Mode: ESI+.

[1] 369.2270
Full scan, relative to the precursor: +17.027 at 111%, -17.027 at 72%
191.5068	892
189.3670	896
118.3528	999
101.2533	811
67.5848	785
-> Tentative composition C20H33O6+. Another ion of the same compound would help confirm this. Some main peaks are unassigned, so the spectrum may be mixed. It comes off at 682 s. Collision energy 30.

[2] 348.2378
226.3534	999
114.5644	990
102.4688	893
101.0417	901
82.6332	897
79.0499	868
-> Tentative composition C17H34NO6+. Another ion of the same compound would help confirm this. Some main peaks are unassigned, so the spectrum may be mixed. The spectrum may be mixed. It comes off at 689 s. Collision energy 30.

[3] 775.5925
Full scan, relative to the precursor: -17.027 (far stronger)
186.0772	199
185.0764	270
184.0730	999	C5H15NO4P+
184.0518	35
86.0961	54	C5H12N+
-> Tentative composition C42H84N2O8P+. Another ion of the same compound would help confirm this. Estimated probability 0.52. It comes off at 697 s. Collision energy 30.

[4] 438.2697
239.1483	659	C10H23O6+
179.4159	597
133.0866	816	C6H13O3+
89.0594	999	C4H9O2+
81.8384	626
50.3478	588
50.1383	595
-> Tentative composition C20H40NO9+. The call may need more than this one scan. Estimated probability 0.79. The spectrum may be mixed. It comes off at 705 s. Collision energy 30.

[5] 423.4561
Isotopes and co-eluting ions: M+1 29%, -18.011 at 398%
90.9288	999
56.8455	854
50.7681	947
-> Tentative composition C29H59O+. Another ion of the same compound would help confirm this. Some main peaks are unassigned, so the spectrum may be mixed. It comes off at 710 s. Collision energy 30.

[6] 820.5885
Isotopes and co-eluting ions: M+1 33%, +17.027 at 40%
382.5358	37
184.0730	999	C5H15NO4P+
145.5204	38
111.4487	34
96.3648	35
88.9681	35
86.0963	45	C5H12N+
-> Ion C47H83NO8P+, likely [M+H]+ of C47H82NO8P; structure open. Likely class: Glycerophospholipids. Estimated probability 0.97. It comes off at 713 s. Collision energy 30.

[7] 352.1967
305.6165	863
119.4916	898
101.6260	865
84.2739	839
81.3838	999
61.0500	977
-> Tentative composition C15H30NO8+. Another ion of the same compound would help confirm this. Some main peaks are unassigned, so the spectrum may be mixed. The spectrum may be mixed. It comes off at 723 s. Collision energy 30.

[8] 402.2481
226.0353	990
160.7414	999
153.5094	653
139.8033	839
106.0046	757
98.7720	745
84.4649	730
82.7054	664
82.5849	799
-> Tentative composition C20H36NO7+. Another ion of the same compound would help confirm this. Some main peaks are unassigned, so the spectrum may be mixed. The spectrum may be mixed. It comes off at 726 s. Collision energy 30.

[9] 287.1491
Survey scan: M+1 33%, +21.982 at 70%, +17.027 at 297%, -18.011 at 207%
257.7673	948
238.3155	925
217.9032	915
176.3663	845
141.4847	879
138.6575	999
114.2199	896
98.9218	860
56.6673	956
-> Tentative composition C14H23O6+. Another ion of the same compound would help confirm this. Some main peaks are unassigned, so the spectrum may be mixed. It comes off at 729 s. Collision energy 30.

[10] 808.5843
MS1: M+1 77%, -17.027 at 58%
184.0731	999	C5H15NO4P+
99.4398	54
-> The ion is C46H83NO8P+. This scan alone may not settle the call. Estimated probability 0.96. It comes off at 741 s. Collision energy 30.

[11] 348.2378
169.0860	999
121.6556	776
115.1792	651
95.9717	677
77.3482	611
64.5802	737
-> Tentative composition C17H34NO6+. Another ion of the same compound would help confirm this. Some main peaks are unassigned, so the spectrum may be mixed. The spectrum may be mixed. It comes off at 749 s. Collision energy 30.

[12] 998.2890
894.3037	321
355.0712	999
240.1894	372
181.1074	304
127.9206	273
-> Likely siloxane background ion. This scan alone may not settle the call. Estimated probability 0.93. It comes off at 753 s. Collision energy 30.

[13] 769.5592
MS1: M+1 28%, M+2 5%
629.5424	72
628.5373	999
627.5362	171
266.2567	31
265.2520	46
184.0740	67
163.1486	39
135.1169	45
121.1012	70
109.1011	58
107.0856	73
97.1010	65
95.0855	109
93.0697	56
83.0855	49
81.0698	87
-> Fragments with one fitting formula: 121.1012 C9H13+, 109.1011 C8H13+, 107.0856 C8H11+, 97.1010 C7H13+, 95.0855 C7H11+, 93.0697 C7H9+, 81.0698 C6H9+. It comes off at 762 s. Collision energy 30.

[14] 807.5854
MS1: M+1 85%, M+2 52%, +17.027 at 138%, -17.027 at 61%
591.5308	186	C33H71N2O6+
326.2645	81
300.8498	69
196.1275	70
184.0732	999	C5H15NO4P+
-> Likely the lipid PC 34:2;O2 (C42H80NO10P, [M+NH4]+). Estimated probability 0.72. It comes off at 773 s. Collision energy 30.

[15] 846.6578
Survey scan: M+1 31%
664.5423	221	C44H72O4+•
237.8449	184
185.0780	283
184.0730	999	C5H15NO4P+
-> Tentatively the lipid PS O-41:1 (C47H92NO9P, [M+H]+). Estimated probability 0.62. It comes off at 790 s. Collision energy 30.

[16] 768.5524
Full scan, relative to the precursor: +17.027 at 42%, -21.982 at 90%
627.5331	999	C41H71O4+
184.0728	257	C5H15NO4P+
128.0856	106
112.5296	109
-> The ion is C43H79NO8P+. Likely class: Glycerophospholipids. Estimated probability 0.93. It comes off at 791 s. Collision energy 30.

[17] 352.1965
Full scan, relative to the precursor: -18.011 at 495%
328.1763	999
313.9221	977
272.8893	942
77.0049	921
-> Tentative composition C15H30NO8+. Another ion of the same compound would help confirm this. Some main peaks are unassigned, so the spectrum may be mixed. It comes off at 794 s. Collision energy 30.

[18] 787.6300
185.0766	133
184.0733	999	C5H15NO4P+
86.0963	34
-> Tentative composition C44H88N2O7P+. Estimated probability 0.58. The spectrum may be mixed. It comes off at 809 s. Collision energy 30.

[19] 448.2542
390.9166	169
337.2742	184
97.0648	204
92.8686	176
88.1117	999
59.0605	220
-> Fragments with one fitting formula: 97.0648 C6H9O+, 88.1117 C5H14N+, 59.0605 C2H7N2+. The spectrum may be mixed. It comes off at 811 s. Collision energy 30.

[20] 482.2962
283.1749	523	C12H27O7+
133.0860	784	C6H13O3+
97.0654	201	C6H9O+
89.0591	999	C4H9O2+
-> Tentative composition C22H44NO10+. Estimated probability 0.57. The spectrum may be mixed. It comes off at 814 s. Collision energy 30.

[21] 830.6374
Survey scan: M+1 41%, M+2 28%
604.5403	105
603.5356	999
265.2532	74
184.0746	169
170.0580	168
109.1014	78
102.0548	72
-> Fragments with one fitting formula: 109.1014 C8H13+, 102.0548 C4H8NO2+. It comes off at 816 s. Collision energy 30.

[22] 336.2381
123.0802	884	C8H11O+
115.0758	999	C6H11O2+
67.6422	548
50.1693	599
-> The ion is C16H34NO6+. This scan alone may not settle the call. Estimated probability 0.95. The spectrum may be mixed. It comes off at 816 s. Collision energy 30.

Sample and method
Acquired on: Thermo Orbitrap ID-X Tribrid
Method: positive mode lipidomics, C18
Run type: pooled QC
Sample: chromatography: Reversed phase; Thermo Accucore Vanquish C18+ UHPLC (100 x 2.1mm, 1.5um); material: Worms
Dataset: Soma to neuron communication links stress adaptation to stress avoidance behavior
